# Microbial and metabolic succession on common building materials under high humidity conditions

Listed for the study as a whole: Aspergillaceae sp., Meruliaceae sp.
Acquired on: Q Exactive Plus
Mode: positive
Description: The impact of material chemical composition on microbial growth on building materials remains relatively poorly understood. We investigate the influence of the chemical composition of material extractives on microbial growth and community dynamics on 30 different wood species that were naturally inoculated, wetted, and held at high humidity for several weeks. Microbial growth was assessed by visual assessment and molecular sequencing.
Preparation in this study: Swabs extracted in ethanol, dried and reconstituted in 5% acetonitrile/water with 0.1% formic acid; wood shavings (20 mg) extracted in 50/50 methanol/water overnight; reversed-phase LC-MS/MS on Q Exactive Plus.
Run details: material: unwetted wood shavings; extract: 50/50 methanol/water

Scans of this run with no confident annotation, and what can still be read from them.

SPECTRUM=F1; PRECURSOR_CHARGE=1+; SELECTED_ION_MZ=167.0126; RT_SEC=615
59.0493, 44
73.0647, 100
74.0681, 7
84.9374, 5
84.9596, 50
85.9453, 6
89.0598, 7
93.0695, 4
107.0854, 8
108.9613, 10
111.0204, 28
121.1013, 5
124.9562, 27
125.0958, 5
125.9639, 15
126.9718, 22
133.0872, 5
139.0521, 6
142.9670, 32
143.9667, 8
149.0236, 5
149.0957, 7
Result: Small ions: 59.0493 C3H7O+.

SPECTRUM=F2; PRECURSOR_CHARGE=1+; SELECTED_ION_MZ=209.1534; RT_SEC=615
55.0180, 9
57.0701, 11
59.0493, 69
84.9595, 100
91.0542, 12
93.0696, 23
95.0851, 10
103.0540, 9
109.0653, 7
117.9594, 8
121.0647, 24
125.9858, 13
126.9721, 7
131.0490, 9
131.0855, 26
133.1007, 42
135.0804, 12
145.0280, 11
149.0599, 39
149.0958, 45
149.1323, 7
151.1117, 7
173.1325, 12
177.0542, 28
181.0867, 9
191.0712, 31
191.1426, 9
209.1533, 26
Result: Composition C13H21O2+; not identified further. Confidence 0.96.
Candidates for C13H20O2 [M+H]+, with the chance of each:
  CC(=O)C=CC12OC1(C)CCCC2(C)C 0.22
  hydroxy-beta-ionone, CC(=O)C=CC1=C(C)CC(O)CC1(C)C 0.08
  something else 0.70
Assigned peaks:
  55.0180 C3H3O+
  57.0701 C4H9+
  59.0493 C3H7O+
  91.0542 C7H7+
  93.0696 C7H9+
  95.0851 C7H11+
  103.0540 C8H7+
  109.0653 C7H9O+
  121.0647 C8H9O+
  131.0855 C10H11+
  133.1007 C10H13+
  135.0804 C9H11O+
  149.0958 C10H13O+
  149.1323 C11H17+
  151.1117 C10H15O+
  173.1325 C13H17+
  191.1426 C13H19O+
  209.1533 precursor

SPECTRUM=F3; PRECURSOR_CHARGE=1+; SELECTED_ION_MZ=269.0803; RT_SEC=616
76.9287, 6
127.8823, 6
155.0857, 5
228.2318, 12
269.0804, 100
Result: Ion C16H13O4+, likely [M+H]+ of C16H12O4; structure open.

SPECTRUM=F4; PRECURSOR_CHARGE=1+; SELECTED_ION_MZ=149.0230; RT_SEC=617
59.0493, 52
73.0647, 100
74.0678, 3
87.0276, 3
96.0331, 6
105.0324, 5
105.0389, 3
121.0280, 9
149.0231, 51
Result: Composition C8H5O3+; not identified further. May be an in-source fragment. Some main peaks are unassigned, so the spectrum may be mixed.

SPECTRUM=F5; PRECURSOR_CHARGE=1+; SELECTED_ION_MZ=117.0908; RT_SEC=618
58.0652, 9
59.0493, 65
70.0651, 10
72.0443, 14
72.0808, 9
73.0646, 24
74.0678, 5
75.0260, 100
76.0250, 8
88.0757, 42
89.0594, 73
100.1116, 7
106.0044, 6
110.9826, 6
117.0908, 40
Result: Ion formula probably C6H13O2+. May be an in-source fragment. Confidence 0.63.
Assigned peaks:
  59.0493 C3H7O+
  73.0646 C4H9O+
  89.0594 C4H9O2+
  117.0908 precursor

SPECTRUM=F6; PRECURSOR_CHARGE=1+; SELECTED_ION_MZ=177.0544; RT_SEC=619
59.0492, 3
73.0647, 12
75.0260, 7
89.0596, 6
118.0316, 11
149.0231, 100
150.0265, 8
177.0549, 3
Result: [M+H-H2O]+ of C10H10O4; probably Monoethyl phthalate, CCOC(=O)c1ccccc1C(=O)O or a near isomer. Confidence 0.89.
Candidates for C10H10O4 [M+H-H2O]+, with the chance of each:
  Monoethyl phthalate, CCOC(=O)c1ccccc1C(=O)O 0.18
  something else 0.82
Assigned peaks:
  149.0231 C8H5O3+
  177.0549 precursor

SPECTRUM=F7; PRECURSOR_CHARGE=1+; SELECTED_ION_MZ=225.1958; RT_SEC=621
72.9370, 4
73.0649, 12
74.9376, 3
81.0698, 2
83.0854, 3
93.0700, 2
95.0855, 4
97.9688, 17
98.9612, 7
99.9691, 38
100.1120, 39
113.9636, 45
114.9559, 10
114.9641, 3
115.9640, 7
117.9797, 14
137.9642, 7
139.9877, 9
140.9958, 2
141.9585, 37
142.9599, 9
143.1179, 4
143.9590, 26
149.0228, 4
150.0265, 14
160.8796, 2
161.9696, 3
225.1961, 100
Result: Ion formula probably C13H25N2O+. Some main peaks are unassigned, so the spectrum may be mixed.

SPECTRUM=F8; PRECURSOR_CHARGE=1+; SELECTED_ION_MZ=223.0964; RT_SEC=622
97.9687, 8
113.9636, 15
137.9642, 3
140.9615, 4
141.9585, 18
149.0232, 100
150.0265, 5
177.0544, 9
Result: [M+H]+ of C12H14O4; best candidate, uncertain: Diethyl phthalate, CCOC(=O)c1ccccc1C(=O)OCC. Class: Benzene and substituted derivatives. Confidence 0.63.
Candidates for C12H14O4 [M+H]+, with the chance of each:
  Diethyl phthalate, CCOC(=O)c1ccccc1C(=O)OCC 0.63
  something else 0.37
Assigned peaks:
  149.0232 C8H5O3+
  177.0544 C10H9O3+

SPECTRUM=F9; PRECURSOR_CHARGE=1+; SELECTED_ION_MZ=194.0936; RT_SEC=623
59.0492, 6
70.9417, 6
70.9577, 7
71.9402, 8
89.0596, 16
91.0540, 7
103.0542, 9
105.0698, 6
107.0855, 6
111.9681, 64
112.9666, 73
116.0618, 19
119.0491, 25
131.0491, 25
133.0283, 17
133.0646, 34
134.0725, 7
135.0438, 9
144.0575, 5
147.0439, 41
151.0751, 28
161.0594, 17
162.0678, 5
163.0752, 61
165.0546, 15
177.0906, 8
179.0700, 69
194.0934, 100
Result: Probably not a sample metabolite as such: calcium adduct ion, CaC5H18N2O3+. Confidence 0.51.

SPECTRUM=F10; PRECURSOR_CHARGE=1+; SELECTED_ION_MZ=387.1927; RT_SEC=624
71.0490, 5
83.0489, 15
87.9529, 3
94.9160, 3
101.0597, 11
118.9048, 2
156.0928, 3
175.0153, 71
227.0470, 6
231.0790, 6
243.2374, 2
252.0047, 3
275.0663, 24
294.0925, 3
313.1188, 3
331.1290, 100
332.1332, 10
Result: Ion formula probably C21H27N2O5+. Confidence 0.75.
Assigned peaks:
  71.0490 C4H7O+
  83.0489 C5H7O+
  101.0597 C5H9O2+
  275.0663 C13H11N2O5+
  331.1290 C17H19N2O5+

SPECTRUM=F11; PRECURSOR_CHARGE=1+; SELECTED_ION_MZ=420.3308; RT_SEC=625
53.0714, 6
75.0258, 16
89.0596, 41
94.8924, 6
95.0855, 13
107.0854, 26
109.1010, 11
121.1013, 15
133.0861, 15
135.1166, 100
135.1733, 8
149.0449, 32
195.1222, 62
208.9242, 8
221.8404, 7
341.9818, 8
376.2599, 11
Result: Ion C22H46NO6+, likely [M+NH4]+ of C22H42O6; structure open. Confidence 0.83.
Assigned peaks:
  95.0855 C7H11+
  107.0854 C8H11+
  109.1010 C8H13+
  121.1013 C9H13+
  135.1166 C10H15+
  149.0449 C5H9O5+
  195.1222 C8H19O5+

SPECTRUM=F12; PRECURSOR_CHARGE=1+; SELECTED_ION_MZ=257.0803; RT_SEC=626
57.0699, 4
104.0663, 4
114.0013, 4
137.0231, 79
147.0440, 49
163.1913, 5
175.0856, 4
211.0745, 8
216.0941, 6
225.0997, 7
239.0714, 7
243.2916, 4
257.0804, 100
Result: [M+H]+ of C15H12O4; a weak lead is isoliquiritigenin, O=C(C=Cc1ccc(O)cc1)c1ccc(O)cc1O or something close to it. Confidence 0.64.
Candidates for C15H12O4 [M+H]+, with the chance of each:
  isoliquiritigenin, O=C(C=Cc1ccc(O)cc1)c1ccc(O)cc1O 0.33
  O=C1C(=C2C=CC(O)=CC2)COc2cc(O)ccc21 0.09
  Liquiritigenin, O=C1CC(c2ccc(O)cc2)Oc2cc(O)ccc21 0.08
  something else 0.50
Assigned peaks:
  137.0231 C7H5O3+
  147.0440 C9H7O2+
  211.0745 C14H11O2+
  257.0804 precursor

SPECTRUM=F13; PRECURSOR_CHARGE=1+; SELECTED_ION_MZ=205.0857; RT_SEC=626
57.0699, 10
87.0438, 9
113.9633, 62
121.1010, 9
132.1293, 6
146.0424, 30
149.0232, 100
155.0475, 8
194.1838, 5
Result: [M+H-H2O]+ of C12H14O4; best candidate, uncertain: Monobutyl phthalate, CCCCOC(=O)c1ccccc1C(=O)O. Class: Benzene and substituted derivatives. A better scan would help confirm this. Confidence 0.52.
Candidates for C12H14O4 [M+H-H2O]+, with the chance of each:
  Monobutyl phthalate, CCCCOC(=O)c1ccccc1C(=O)O 0.52
  something else 0.48
Assigned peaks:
  57.0699 C4H9+
  87.0438 C4H7O2+
  121.1010 C9H13+
  149.0232 C8H5O3+

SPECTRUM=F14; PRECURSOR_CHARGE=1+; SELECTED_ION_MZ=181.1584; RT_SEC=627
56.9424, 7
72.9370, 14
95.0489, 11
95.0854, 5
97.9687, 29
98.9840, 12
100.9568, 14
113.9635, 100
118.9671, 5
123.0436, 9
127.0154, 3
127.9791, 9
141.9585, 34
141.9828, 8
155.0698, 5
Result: Composition C12H21O+; not identified further. Another ion of the same compound would help confirm this. Some main peaks are unassigned, so the spectrum may be mixed.

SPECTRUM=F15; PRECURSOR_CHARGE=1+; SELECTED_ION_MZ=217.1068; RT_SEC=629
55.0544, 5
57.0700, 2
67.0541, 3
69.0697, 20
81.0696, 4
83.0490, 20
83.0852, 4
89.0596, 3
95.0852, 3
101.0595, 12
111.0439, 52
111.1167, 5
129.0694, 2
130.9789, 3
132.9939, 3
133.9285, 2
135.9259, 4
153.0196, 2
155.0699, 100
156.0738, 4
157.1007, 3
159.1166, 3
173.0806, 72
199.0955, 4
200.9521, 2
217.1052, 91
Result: [M+H]+ of C10H16O5; a weak lead is Lactone G (AA-DEG), O=C1CCCCC(=O)OCCOCCO1 or something close to it. Confidence 0.66.
Candidates, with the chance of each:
  Lactone G (AA-DEG), O=C1CCCCC(=O)OCCOCCO1 as [M+H]+ 0.47
  bis(2-hydroxyethyl) hexanedioate, O=C(CCCCC(=O)OCCO)OCCO as [M+H-H2O]+ 0.07
  6-[2-(2-hydroxyethoxy)ethoxy]-6-oxohexanoic acid, O=C(O)CCCCC(=O)OCCOCCO as [M+H-H2O]+ 0.06
  something else 0.40
Assigned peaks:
  55.0544 C4H7+
  69.0697 C5H9+
  83.0490 C5H7O+
  101.0595 C5H9O2+
  111.0439 C6H7O2+
  111.1167 C8H15+
  155.0699 C8H11O3+
  173.0806 C8H13O4+
  217.1052 precursor

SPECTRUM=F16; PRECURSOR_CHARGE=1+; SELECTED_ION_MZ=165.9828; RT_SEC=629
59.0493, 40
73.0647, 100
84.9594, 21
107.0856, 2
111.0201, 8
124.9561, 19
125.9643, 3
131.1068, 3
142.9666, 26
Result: Reads as inorganic or metal-containing ion. A better scan would help confirm this. Confidence 0.78.

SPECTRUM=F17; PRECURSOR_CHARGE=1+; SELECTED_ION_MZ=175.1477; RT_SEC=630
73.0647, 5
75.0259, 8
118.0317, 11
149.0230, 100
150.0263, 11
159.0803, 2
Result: Composition C13H19+; not identified further. A better scan would help confirm this. Some main peaks are unassigned, so the spectrum may be mixed.

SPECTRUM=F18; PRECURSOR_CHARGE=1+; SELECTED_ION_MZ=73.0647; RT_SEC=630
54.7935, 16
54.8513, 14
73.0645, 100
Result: Composition C4H9O+; not identified further. A better scan would help confirm this.

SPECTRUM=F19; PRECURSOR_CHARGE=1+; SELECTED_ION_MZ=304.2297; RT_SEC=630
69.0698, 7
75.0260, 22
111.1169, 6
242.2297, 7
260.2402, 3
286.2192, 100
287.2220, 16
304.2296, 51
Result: Candidate ion formulas, none certain: C16H34NO2S+ (score 0.52, explains 75%). If right, neutral C16H33NO2S, [M+H]+. Under C16H34NO2S+: fragments: 286.2192 C16H32NOS+, 111.1169 C8H15+, 75.0260 C3H7S+, 69.0698 C5H9+. Mass differences fit H2O to 286.2192.
